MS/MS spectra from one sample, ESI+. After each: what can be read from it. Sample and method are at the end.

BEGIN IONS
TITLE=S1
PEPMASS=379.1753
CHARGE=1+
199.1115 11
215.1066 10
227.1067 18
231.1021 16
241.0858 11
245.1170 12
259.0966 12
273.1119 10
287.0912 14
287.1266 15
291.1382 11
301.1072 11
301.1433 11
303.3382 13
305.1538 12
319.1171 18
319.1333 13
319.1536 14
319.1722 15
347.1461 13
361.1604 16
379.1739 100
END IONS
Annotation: C20H27O7+; most likely C20H26O7 as [M+H]+. No structure assigned. tR 532 s.
Assigned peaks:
- 199.1115: C14H15O+
- 215.1066: C14H15O2+
- 227.1067: C15H15O2+
- 231.1021: C14H15O3+
- 245.1170: C15H17O3+
- 259.0966: C15H15O4+
- 273.1119: C16H17O4+
- 301.1072: C17H17O5+ loss of C3H10O2
- 301.1433: C18H21O4+ loss of C2H6O3
- 379.1739: precursor

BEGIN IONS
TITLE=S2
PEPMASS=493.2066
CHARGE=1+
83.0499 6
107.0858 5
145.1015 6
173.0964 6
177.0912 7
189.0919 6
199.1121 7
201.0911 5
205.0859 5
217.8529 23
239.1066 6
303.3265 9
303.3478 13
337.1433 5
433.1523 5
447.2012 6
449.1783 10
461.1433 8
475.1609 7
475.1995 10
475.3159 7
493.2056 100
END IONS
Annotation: Ion formula probably C25H33O10+. tR 521 s.
Assigned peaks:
- 83.0499: C5H7O+
- 107.0858: C8H11+
- 145.1015: C11H13+
- 173.0964: C12H13O+
- 177.0912: C11H13O2+
- 189.0919: C12H13O2+
- 199.1121: C14H15O+
- 201.0911: C13H13O2+
- 205.0859: C12H13O3+
- 239.1066: C16H15O2+
- 447.2012: C24H31O8+ loss of CH2O2
- 493.2056: precursor

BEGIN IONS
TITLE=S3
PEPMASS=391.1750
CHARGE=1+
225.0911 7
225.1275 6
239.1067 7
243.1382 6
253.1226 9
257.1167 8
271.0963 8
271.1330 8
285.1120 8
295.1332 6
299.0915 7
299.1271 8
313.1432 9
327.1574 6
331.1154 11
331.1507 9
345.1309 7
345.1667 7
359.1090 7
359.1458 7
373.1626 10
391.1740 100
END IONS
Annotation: C21H27O7+; most likely C21H26O7 as [M+H]+. No structure assigned. tR 522 s.
Assigned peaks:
- 225.0911: C15H13O2+
- 225.1275: C16H17O+
- 239.1067: C16H15O2+
- 243.1382: C16H19O2+
- 253.1226: C17H17O2+
- 271.0963: C16H15O4+
- 271.1330: C17H19O3+
- 285.1120: C17H17O4+
- 295.1332: C19H19O3+ loss of C2H8O4
- 313.1432: C19H21O4+ loss of C2H6O3
- 391.1740: precursor

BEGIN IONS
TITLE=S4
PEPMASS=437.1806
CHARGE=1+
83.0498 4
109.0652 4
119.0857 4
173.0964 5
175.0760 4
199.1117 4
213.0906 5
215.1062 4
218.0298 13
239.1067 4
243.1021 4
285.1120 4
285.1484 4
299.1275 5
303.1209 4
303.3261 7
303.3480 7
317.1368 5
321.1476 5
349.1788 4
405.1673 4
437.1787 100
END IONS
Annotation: Low-mass fragments fit 119.0857 C9H11+, 109.0652 C7H9O+, 83.0498 C5H7O+. tR 523 s.

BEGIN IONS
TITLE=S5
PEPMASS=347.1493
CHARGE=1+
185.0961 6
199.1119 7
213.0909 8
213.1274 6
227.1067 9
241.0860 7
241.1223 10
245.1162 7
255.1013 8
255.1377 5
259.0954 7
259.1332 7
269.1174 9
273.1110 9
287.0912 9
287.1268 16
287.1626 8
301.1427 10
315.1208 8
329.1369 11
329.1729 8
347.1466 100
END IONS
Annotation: Mass differences fit C6H10O5 to 185.0961. tR 527 s.

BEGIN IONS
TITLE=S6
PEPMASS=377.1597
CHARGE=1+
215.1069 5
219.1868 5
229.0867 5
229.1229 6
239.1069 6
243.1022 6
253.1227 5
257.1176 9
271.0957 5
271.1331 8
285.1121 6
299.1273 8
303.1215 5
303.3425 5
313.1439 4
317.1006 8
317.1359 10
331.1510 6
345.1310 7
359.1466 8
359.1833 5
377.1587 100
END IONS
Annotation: Ion formula C20H25O7+; adduct and structure open. tR 526 s.
Assigned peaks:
- 215.1069: C14H15O2+
- 229.0867: C14H13O3+
- 229.1229: C15H17O2+
- 239.1069: C16H15O2+
- 243.1022: C15H15O3+
- 253.1227: C17H17O2+
- 257.1176: C16H17O3+
- 271.1331: C17H19O3+
- 285.1121: C17H17O4+ loss of C3H8O3
- 313.1439: C19H21O4+ loss of CH2O2 + H2O
- 377.1587: precursor
Possible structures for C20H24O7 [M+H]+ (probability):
- Diosbulbin F, COC(=O)C1CC(O)CC2C1C(=O)CC1C(=O)OC(c3ccoc3)CC12C (0.13)
- other (0.87)

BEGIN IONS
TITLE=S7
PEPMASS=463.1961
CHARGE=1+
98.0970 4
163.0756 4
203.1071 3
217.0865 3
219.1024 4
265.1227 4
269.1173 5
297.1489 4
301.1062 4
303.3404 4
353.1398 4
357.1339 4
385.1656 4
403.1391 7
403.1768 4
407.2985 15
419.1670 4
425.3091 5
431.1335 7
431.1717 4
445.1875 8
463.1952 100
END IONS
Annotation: Ion formula probably C24H31O9+. tR 525 s.
Assigned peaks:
- 163.0756: C10H11O2+
- 203.1071: C13H15O2+
- 217.0865: C13H13O3+
- 219.1024: C13H15O3+
- 265.1227: C18H17O2+
- 269.1173: C17H17O3+
- 297.1489: C19H21O3+
- 353.1398: C21H21O5+
- 357.1339: C20H21O6+
- 385.1656: C22H25O6+ loss of C2H6O3
- 403.1391: C21H23O8+ loss of C3H8O
- 403.1768: C22H27O7+ loss of C2H4O2
- 431.1717: C23H27O8+ loss of CH4O
- 445.1875: C24H29O8+ loss of H2O
- 463.1952: precursor
Possible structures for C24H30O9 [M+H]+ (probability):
- COC(=O)C1CC(OC(C)=O)C(=O)C2C1(C)CCC1C(=O)OC(C(O)c3ccco3)CC12C (0.18)
- COC(=O)C1CC(OC(C)=O)C(=O)C2C1(C)CCC1C(=O)OC(c3ccoc3CO)CC12C (0.08)
- other (0.74)

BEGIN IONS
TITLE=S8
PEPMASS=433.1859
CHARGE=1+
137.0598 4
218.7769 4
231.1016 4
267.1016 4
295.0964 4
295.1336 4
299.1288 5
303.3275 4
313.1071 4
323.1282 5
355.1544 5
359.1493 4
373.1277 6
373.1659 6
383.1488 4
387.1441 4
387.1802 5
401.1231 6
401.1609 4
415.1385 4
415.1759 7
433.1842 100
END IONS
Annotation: [M+H]+ of C23H28O8; probably Salvinorin A, COC(=O)C1CC(OC(C)=O)C(=O)C2C1(C)CCC1C(=O)OC(c3ccoc3)CC12C or a near isomer. tR 523 s.
Assigned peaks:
- 137.0598: C8H9O2+
- 231.1016: C14H15O3+
- 267.1016: C17H15O3+
- 295.1336: C19H19O3+
- 299.1288: C18H19O4+
- 313.1071: C18H17O5+
- 323.1282: C20H19O4+
- 355.1544: C21H23O5+ loss of C2H6O3
- 359.1493: C20H23O6+ loss of C3H6O2
- 373.1277: C20H21O7+ loss of C3H8O
- 373.1659: C21H25O6+ loss of C2H4O2
- 383.1488: C22H23O6+ loss of CH6O2
- 387.1441: C21H23O7+ loss of C2H6O
- 387.1802: C22H27O6+ loss of CH2O2
- 401.1609: C22H25O7+ loss of CH4O
- 415.1759: C23H27O7+ loss of H2O
- 433.1842: precursor
Possible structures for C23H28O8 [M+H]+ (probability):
- Salvinorin A, COC(=O)C1CC(OC(C)=O)C(=O)C2C1(C)CCC1C(=O)OC(c3ccoc3)CC12C (0.45)
- CCC12CCC3C(=O)OC(c4ccoc4)CC3C1C(=O)C(OC(C)=O)CC2C(=O)OC (0.03)
- other (0.52)

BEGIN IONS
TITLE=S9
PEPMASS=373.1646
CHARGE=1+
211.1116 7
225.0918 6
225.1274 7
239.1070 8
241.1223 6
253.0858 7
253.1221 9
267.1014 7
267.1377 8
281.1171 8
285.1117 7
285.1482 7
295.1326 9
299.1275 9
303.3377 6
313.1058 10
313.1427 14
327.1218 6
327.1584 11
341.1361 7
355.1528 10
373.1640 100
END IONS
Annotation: Ion formula probably C21H25O6+. tR 533 s.
Assigned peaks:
- 211.1116: C15H15O+
- 225.0918: C15H13O2+
- 225.1274: C16H17O+
- 239.1070: C16H15O2+
- 241.1223: C16H17O2+
- 253.0858: C16H13O3+
- 253.1221: C17H17O2+
- 267.1014: C17H15O3+
- 267.1377: C18H19O2+
- 281.1171: C18H17O3+ loss of C3H8O3
- 285.1482: C18H21O3+ loss of C3H4O3
- 295.1326: C19H19O3+ loss of C2H6O3
- 299.1275: C18H19O4+ loss of C3H6O2
- 373.1640: precursor

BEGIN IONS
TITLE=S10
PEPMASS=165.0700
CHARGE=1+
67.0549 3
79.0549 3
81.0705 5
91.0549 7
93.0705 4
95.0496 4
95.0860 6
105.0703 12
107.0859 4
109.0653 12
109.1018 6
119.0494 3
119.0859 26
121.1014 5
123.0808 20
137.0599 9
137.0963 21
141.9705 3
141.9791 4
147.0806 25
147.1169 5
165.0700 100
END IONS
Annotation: Low-mass fragments fit 91.0549 C7H7+. tR 523 s.

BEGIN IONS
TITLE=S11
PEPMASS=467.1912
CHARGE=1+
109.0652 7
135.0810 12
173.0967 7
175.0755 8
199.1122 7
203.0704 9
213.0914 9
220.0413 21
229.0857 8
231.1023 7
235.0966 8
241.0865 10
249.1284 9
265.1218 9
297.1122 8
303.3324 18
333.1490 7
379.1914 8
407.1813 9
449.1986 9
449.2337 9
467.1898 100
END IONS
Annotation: Ion formula probably C23H31O10+. This scan alone may not settle the call. tR 524 s.
Assigned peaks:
- 109.0652: C7H9O+
- 135.0810: C9H11O+
- 173.0967: C12H13O+
- 175.0755: C11H11O2+
- 199.1122: C14H15O+
- 203.0704: C12H11O3+
- 213.0914: C14H13O2+
- 229.0857: C14H13O3+
- 231.1023: C14H15O3+
- 235.0966: C13H15O4+
- 241.0865: C15H13O3+
- 249.1284: C18H17O+
- 333.1490: C22H21O3+
- 467.1898: precursor

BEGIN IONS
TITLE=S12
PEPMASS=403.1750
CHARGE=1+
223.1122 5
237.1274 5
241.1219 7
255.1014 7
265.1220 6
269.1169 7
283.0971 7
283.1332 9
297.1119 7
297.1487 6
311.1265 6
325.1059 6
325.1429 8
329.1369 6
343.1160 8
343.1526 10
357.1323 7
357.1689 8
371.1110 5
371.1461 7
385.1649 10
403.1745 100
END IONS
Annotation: C22H27O7+; most likely C22H26O7 as [M+H]+. No structure assigned. tR 521 s.
Assigned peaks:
- 223.1122: C16H15O+
- 237.1274: C17H17O+
- 241.1219: C16H17O2+
- 255.1014: C16H15O3+
- 265.1220: C18H17O2+
- 269.1169: C17H17O3+
- 283.0971: C17H15O4+
- 283.1332: C18H19O3+
- 297.1119: C18H17O4+
- 297.1487: C19H21O3+
- 385.1649: C22H25O6+ loss of H2O
- 403.1745: precursor

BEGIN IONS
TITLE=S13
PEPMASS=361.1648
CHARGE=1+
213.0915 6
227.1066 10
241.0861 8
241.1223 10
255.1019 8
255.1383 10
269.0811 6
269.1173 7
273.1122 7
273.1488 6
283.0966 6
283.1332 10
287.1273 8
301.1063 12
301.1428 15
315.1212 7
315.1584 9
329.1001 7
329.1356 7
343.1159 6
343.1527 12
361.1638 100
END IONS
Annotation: C20H25O6+; most likely C20H24O6 as [M+H]+. No structure assigned. tR 519 s.
Assigned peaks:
- 213.0915: C14H13O2+
- 227.1066: C15H15O2+
- 241.0861: C15H13O3+
- 241.1223: C16H17O2+
- 255.1019: C16H15O3+
- 255.1383: C17H19O2+
- 269.1173: C17H17O3+ loss of C3H8O3
- 273.1122: C16H17O4+ loss of C4H8O2
- 273.1488: C17H21O3+ loss of C3H4O3
- 283.0966: C17H15O4+ loss of C3H10O2
- 283.1332: C18H19O3+ loss of C2H6O3
- 361.1638: precursor

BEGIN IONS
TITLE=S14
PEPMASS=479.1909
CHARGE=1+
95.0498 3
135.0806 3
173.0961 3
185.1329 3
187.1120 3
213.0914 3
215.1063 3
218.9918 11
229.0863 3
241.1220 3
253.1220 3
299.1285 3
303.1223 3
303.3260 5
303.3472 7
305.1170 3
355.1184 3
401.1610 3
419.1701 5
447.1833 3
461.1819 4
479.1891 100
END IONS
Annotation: Mass differences fit H2O to 461.1819, C2H4O2 to 419.1701, C6H12O6 to 299.1285. Low-mass fragments fit 135.0806 C9H11O+, 95.0498 C6H7O+. tR 534 s.

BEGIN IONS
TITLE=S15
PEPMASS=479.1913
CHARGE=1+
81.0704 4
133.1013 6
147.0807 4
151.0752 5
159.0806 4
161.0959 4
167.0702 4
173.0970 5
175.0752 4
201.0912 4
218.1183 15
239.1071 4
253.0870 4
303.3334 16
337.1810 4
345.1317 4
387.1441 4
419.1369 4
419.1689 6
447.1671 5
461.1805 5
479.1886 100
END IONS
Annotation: Mass differences fit CH4O to 447.1671. Low-mass fragments fit 133.1013 C10H13+, 81.0704 C6H9+. tR 523 s.

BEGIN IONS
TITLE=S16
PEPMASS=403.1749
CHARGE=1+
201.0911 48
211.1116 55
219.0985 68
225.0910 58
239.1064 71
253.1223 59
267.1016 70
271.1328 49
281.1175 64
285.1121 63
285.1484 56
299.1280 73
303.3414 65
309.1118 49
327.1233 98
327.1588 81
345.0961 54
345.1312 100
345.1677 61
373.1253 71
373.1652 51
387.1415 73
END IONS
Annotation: Ion formula probably C22H27O7+. tR 527 s.
Assigned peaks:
- 201.0911: C13H13O2+
- 211.1116: C15H15O+
- 225.0910: C15H13O2+
- 239.1064: C16H15O2+
- 253.1223: C17H17O2+
- 267.1016: C17H15O3+
- 271.1328: C17H19O3+
- 281.1175: C18H17O3+
- 285.1121: C17H17O4+
- 285.1484: C18H21O3+
- 299.1280: C18H19O4+
- 309.1118: C19H17O4+ loss of C3H10O3
- 327.1233: C19H19O5+ loss of C3H8O2
- 327.1588: C20H23O4+ loss of C2H4O3
- 373.1652: C21H25O6+ loss of CH2O

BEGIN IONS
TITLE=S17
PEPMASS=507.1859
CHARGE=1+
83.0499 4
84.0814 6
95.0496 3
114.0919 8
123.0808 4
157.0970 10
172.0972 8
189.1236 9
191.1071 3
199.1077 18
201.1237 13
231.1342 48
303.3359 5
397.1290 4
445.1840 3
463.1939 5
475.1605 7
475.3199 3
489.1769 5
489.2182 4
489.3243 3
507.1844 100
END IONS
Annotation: Mass differences fit CH4O to 475.1605. Low-mass fragments fit 172.0972 C8H14NO3+, 123.0808 C8H11O+, 114.0919 C6H12NO+, 95.0496 C6H7O+, 84.0814 C5H10N+, 83.0499 C5H7O+. Tentative formulas, best first: C25H36BrN2O4+ (81% of fragment height). tR 533 s.

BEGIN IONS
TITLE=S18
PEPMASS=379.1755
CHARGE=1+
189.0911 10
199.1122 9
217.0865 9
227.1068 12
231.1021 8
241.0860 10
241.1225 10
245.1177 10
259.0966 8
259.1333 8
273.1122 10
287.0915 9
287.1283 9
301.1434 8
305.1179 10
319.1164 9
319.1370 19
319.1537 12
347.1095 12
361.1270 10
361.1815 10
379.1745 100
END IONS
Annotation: C20H27O7+; most likely C20H26O7 as [M+H]+. No structure assigned. tR 524 s.
Assigned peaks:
- 189.0911: C12H13O2+
- 199.1122: C14H15O+
- 217.0865: C13H13O3+
- 227.1068: C15H15O2+
- 231.1021: C14H15O3+
- 241.1225: C16H17O2+
- 245.1177: C15H17O3+
- 259.0966: C15H15O4+
- 259.1333: C16H19O3+
- 273.1122: C16H17O4+
- 287.1283: C17H19O4+ loss of C3H8O3
- 301.1434: C18H21O4+ loss of C2H6O3
- 319.1537: C18H23O5+ loss of C2H4O2
- 379.1745: precursor
Possible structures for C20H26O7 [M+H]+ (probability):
- C=C1C(=O)OC2C=C(CO)CCC=C(C=O)C(OC)C(OC(=O)C(C)C)C12 (0.13)
- other (0.87)

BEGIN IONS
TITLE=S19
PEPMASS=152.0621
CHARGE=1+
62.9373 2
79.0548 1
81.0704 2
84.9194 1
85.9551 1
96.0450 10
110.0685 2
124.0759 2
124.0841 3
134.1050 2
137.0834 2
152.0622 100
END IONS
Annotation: No annotation. tR 520 s.

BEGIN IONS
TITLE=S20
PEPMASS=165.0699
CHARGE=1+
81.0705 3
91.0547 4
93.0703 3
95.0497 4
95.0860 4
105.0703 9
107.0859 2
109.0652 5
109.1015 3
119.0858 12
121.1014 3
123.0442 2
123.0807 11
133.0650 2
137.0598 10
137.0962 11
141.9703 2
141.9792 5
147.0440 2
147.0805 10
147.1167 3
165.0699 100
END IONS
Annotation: Low-mass fragments fit 91.0547 C7H7+. tR 529 s.

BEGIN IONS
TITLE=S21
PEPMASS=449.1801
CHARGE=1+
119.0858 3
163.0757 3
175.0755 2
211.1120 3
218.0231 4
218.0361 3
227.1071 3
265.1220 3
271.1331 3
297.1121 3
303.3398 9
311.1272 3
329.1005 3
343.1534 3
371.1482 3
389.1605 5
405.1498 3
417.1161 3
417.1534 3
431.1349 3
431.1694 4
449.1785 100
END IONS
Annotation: Mass differences fit H2O to 431.1694, C2H4O2 to 389.1605. Low-mass fragments fit 119.0858 C9H11+. tR 534 s.

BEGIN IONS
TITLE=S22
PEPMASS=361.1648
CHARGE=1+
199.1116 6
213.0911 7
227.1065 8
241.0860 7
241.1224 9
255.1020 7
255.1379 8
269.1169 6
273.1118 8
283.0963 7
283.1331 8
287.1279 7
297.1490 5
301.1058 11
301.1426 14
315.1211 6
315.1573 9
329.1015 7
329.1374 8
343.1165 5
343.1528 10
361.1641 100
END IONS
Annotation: C20H25O6+; most likely C20H24O6 as [M+H]+. No structure assigned. tR 526 s.
Assigned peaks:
- 199.1116: C14H15O+
- 213.0911: C14H13O2+
- 227.1065: C15H15O2+
- 241.0860: C15H13O3+
- 241.1224: C16H17O2+
- 255.1020: C16H15O3+
- 255.1379: C17H19O2+
- 273.1118: C16H17O4+ loss of C4H8O2
- 283.0963: C17H15O4+ loss of C3H10O2
- 283.1331: C18H19O3+ loss of C2H6O3
- 287.1279: C17H19O4+ loss of C3H6O2
- 297.1490: C19H21O3+ loss of CH2O2 + H2O
- 361.1641: precursor

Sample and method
Listed for the study as a whole: Synechococcus, environmental samples
Instrument: Orbitrap QExactive HF
Preparation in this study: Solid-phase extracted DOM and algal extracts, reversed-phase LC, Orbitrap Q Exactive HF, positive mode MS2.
Study design: Interlaboratory comparison of LC-MS/MS analysis of marine dissolved organic matter and algal extracts. Samples include algal extract, a marine DOM mixture, and their mixtures at different ratios, with blanks and QC.
Sample metadata: material: mixture of algal extract and marine DOM
Data set: DOM Interlab-LCMS 2021 - lab15
